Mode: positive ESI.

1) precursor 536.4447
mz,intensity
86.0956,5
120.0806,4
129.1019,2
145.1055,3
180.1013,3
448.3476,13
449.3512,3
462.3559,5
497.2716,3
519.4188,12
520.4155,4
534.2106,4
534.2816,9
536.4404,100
Ion formula probably C31H58N3O4+. This scan alone may not settle the call. Eluted at 178 s.

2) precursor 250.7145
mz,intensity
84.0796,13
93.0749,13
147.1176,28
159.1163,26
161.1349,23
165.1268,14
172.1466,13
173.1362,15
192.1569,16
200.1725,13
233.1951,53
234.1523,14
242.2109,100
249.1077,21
No confident match or formula. Eluted at 179 s.

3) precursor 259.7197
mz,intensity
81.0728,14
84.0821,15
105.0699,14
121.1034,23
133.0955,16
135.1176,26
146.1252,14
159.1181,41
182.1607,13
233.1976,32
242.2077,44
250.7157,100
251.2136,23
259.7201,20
Unknown. Eluted at 180 s.

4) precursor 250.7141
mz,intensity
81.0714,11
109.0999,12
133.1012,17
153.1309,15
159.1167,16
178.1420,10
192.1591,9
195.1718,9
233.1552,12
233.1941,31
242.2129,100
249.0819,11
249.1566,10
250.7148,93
No confident match or formula. Eluted at 181 s.

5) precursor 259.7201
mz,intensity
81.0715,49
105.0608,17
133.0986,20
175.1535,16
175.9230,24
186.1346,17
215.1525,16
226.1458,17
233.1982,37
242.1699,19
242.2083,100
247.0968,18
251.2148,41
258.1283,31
No annotation. Eluted at 181 s.

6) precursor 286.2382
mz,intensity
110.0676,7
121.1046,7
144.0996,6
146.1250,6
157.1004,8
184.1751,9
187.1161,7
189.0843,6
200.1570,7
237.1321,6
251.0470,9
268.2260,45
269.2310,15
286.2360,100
Ion formula probably C16H32NO3+. Eluted at 181 s.

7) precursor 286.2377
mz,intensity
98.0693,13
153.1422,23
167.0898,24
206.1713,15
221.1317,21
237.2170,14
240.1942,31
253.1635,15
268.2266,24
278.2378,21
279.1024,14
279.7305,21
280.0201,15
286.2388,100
Ion formula probably C16H32NO3+. Much of the strong signal is not assigned to this ion. Eluted at 183 s.

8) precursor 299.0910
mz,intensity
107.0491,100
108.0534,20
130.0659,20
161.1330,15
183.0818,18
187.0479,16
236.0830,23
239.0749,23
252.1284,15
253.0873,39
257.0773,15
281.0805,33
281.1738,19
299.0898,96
Composition C17H15O5+; not identified further. Eluted at 184 s.

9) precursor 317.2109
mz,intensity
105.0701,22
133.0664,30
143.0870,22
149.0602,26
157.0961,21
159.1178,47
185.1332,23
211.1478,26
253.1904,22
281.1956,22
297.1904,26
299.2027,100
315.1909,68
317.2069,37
Composition C20H29O3+; not identified further. Much of the strong signal is not assigned to this ion. Eluted at 186 s.

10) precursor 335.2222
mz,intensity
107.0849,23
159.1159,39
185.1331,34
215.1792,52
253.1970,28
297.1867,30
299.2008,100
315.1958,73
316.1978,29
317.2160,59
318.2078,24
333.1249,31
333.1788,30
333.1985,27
Composition C20H31O4+; not identified further. Eluted at 187 s.

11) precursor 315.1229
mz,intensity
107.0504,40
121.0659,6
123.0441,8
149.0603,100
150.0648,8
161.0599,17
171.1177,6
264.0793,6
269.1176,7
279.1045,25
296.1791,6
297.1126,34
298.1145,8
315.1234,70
C18H19O5+; most likely C18H18O5 as [M+H]+. No structure assigned. Likely class: Furanoid lignans. Eluted at 188 s.
Structure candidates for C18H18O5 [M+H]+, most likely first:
23% 4-Hydroxyenterolactone, O=C1OCC(Cc2cccc(O)c2)C1Cc1ccc(O)c(O)c1
20% 4'-Hydroxyenterolactone, O=C1OCC(Cc2ccc(O)c(O)c2)C1Cc1cccc(O)c1
6% 5-Hydroxyenterolactone, O=C1OCC(Cc2cccc(O)c2)C1Cc1cc(O)cc(O)c1
5% 2'-Hydroxyenterolactone, O=C1OCC(Cc2cccc(O)c2O)C1Cc1cccc(O)c1
46% other
Assigned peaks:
m/z 315.1234 precursor
m/z 297.1126 C18H17O4+ (H2O lost)
m/z 269.1176 C17H17O3+ (CH2O2 lost)
m/z 171.1177 C13H15+
m/z 161.0599 C10H9O2+
m/z 149.0603 C9H9O2+
m/z 123.0441 C7H7O2+
m/z 121.0659 C8H9O+
m/z 107.0504 C7H7O+

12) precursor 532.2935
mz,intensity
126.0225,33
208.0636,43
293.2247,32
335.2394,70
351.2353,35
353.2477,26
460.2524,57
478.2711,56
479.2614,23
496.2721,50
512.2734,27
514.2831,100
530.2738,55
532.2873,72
Precursor loses H2O to 514.2831, 2 H2O to 496.2721. Eluted at 190 s.

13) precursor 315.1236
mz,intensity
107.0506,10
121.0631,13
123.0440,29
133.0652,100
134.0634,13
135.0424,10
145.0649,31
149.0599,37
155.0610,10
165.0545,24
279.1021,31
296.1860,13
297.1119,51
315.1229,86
Tentatively 6-Hydroxyenterolactone, O=C1OCC(Cc2cccc(O)c2)C1Cc1cc(O)ccc1O or a related isomer (C18H18O5, [M+H]+). Likely class: Furanoid lignans. Eluted at 190 s.
Structure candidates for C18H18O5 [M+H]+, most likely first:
26% 5-Hydroxyenterolactone, O=C1OCC(Cc2cccc(O)c2)C1Cc1cc(O)cc(O)c1
10% 4'-Hydroxyenterolactone, O=C1OCC(Cc2ccc(O)c(O)c2)C1Cc1cccc(O)c1
8% 4-Hydroxyenterolactone, O=C1OCC(Cc2cccc(O)c2)C1Cc1ccc(O)c(O)c1
4% 6'-Hydroxyenterolactone, O=C1OCC(Cc2cc(O)ccc2O)C1Cc1cccc(O)c1
4% 6-Hydroxyenterolactone, O=C1OCC(Cc2cccc(O)c2)C1Cc1cc(O)ccc1O
48% other
Assigned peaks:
m/z 315.1229 precursor
m/z 297.1119 C18H17O4+ (H2O lost)
m/z 279.1021 C18H15O3+ (2 H2O lost)
m/z 165.0545 C9H9O3+
m/z 149.0599 C9H9O2+
m/z 145.0649 C10H9O+
m/z 133.0652 C9H9O+
m/z 123.0440 C7H7O2+

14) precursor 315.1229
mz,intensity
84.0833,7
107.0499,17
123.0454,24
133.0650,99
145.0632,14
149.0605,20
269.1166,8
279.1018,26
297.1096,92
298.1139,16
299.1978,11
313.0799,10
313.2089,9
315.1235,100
C18H19O5+; most likely C18H18O5 as [M+H]+. No structure assigned. Eluted at 191 s.
Structure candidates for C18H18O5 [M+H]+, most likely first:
9% 2-Hydroxyenterolactone, O=C1OCC(Cc2cccc(O)c2)C1Cc1cccc(O)c1O
8% 6-Hydroxyenterolactone, O=C1OCC(Cc2cccc(O)c2)C1Cc1cc(O)ccc1O
8% 5-Hydroxyenterolactone, O=C1OCC(Cc2cccc(O)c2)C1Cc1cc(O)cc(O)c1
7% 2'-Hydroxyenterolactone, O=C1OCC(Cc2cccc(O)c2O)C1Cc1cccc(O)c1
6% 4-Hydroxyenterolactone, O=C1OCC(Cc2cccc(O)c2)C1Cc1ccc(O)c(O)c1
62% other
Assigned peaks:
m/z 315.1235 precursor
m/z 297.1096 C18H17O4+ (H2O lost)
m/z 279.1018 C18H15O3+ (2 H2O lost)
m/z 269.1166 C17H17O3+ (CH2O2 lost)
m/z 149.0605 C9H9O2+
m/z 133.0650 C9H9O+
m/z 107.0499 C7H7O+

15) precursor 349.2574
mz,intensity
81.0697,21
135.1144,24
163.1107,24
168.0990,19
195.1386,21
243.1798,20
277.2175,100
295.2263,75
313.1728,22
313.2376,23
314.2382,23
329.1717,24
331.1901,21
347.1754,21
Precursor loses 2 H2O to 313.2376, 3 H2O to 295.2263. Low-mass fragments fit 81.0697 C6H9+. Ranked ion formulas (unconfirmed): C18H37O6+ (score 0.35, explains 46%). Eluted at 191 s.

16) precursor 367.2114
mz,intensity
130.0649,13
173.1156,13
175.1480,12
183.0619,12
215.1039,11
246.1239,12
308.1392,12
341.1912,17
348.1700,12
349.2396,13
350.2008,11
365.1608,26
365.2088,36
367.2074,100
Precursor loses C3H9N to 308.1392. Low-mass fragments fit 130.0649 C9H8N+. Possible markers: 130.0649 (indole methylene). Eluted at 193 s.

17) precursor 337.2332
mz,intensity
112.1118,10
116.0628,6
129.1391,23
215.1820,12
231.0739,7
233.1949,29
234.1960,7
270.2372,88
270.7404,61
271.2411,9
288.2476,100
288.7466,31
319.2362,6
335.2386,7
Low-mass fragments fit 129.1391 C7H17N2+, 112.1118 C7H14N+. Eluted at 194 s.

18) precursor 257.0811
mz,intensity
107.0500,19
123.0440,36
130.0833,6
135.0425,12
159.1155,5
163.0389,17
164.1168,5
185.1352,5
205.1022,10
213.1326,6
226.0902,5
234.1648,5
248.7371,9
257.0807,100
C15H13O4+; most likely C15H12O4 as [M+H]+. No structure assigned. Eluted at 194 s.

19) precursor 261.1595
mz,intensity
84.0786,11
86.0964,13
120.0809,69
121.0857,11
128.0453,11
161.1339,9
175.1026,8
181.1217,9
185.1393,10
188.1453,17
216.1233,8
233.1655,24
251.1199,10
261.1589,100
C15H21N2O2+; most likely C15H20N2O2 as [M+H]+. No structure assigned. Eluted at 197 s.

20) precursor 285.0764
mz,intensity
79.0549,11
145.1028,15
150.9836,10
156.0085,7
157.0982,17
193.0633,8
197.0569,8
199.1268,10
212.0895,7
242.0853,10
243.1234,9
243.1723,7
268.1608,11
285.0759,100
Ion formula probably C16H13O5+. This scan alone may not settle the call. Eluted at 197 s.

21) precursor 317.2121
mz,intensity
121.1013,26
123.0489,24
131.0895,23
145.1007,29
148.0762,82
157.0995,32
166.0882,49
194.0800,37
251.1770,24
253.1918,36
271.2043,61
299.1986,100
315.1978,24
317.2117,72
C20H29O3+; most likely C20H28O3 as [M+H]+. No structure assigned. Much of the strong signal is not assigned to this ion. Eluted at 198 s.

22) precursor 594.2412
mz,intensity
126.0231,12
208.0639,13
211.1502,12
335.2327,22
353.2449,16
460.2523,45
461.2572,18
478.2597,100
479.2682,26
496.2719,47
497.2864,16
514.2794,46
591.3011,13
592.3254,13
Ion formula probably C26H44NO10S2+. Likely class: Steroids and steroid derivatives. Eluted at 199 s.
Structure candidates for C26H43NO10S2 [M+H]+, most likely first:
14% Taurocholenate sulfate, CC(C=CC(=O)NCCS(=O)(=O)O)C1CCC2C3C(O)CC4CC(OS(=O)(=O)O)CCC4(C)C3CC(O)C12C
9% CC(CCC(=O)NCCS(=O)(=O)O)C1CCC2C3C(O)C=C4CC(OS(=O)(=O)O)CCC4(C)C3CC(O)C12C
3% CC(CCC(=O)NCCS(=O)(=O)O)C1CCC2C3C(=O)CC4CC(OS(=O)(=O)O)CCC4(C)C3CC(O)C12C (in silico)
74% other
Assigned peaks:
m/z 514.2794 C26H44NO7S+ (SO3 lost)
m/z 496.2719 C26H42NO6S+ (H2O4S lost)
m/z 479.2682 C23H43O8S+
m/z 353.2449 C24H33O2+
m/z 211.1502 C13H23S+
m/z 208.0639 C7H14NO4S+
m/z 126.0231 C2H8NO3S+

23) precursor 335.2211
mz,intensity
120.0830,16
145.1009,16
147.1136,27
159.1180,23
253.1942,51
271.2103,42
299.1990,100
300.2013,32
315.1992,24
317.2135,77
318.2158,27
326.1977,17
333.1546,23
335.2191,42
Precursor loses 2 H2O to 299.1990. Low-mass fragments fit 159.1180 C12H15+, 145.1009 C11H13+. Eluted at 201 s.

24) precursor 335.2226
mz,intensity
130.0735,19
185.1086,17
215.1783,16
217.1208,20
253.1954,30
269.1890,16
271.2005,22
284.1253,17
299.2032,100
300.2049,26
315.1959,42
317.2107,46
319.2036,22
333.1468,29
C20H31O4+; most likely C20H30O4 as [M+H]+. No structure assigned. Much of the strong signal is not assigned to this ion. Eluted at 203 s.

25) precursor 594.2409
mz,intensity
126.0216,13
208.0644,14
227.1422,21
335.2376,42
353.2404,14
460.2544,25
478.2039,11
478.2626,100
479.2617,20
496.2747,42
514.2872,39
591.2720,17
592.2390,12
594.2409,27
C26H44NO10S2+; most likely C26H43NO10S2 as [M+H]+. No structure assigned. Likely class: Steroids and steroid derivatives. Eluted at 203 s.
Assigned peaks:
m/z 594.2409 precursor
m/z 514.2872 C26H44NO7S+ (SO3 lost)
m/z 496.2747 C26H42NO6S+ (H2O4S lost)
m/z 479.2617 C26H39O8+
m/z 227.1422 C16H19O+
m/z 208.0644 C7H14NO4S+
m/z 126.0216 C2H8NO3S+

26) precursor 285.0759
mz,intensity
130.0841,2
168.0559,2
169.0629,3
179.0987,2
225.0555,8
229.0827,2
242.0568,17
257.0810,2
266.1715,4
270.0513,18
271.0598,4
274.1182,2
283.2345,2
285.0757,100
C16H13O5+; most likely C16H12O5 as [M+H]+. No structure assigned. Eluted at 206 s.
Assigned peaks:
m/z 285.0757 precursor
m/z 271.0598 C15H11O5+ (CH2 lost)
m/z 257.0810 C15H13O4+ (CO lost)
m/z 225.0555 C14H9O3+ (C2H4O2 lost)

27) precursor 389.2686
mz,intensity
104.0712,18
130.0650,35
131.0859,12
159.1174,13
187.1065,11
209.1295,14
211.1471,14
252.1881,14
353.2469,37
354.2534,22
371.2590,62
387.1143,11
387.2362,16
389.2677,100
Ion formula probably C24H37O4+. Eluted at 206 s.

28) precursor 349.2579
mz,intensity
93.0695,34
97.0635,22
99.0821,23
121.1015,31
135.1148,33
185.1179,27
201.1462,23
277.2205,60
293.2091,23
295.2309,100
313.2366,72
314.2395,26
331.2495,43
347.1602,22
Ion formula probably C18H37O6+. Much of the strong signal is not assigned to this ion. Eluted at 207 s.

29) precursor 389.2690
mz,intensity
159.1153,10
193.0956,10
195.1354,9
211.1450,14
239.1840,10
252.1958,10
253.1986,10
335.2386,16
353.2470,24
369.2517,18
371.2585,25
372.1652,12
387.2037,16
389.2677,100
Composition C24H37O4+; not identified further. Eluted at 208 s.

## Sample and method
Source: Mus musculus
Acquired on: maXis
Treatment: control with PIC
Material: cecum
Title: CalTech murine model autism study
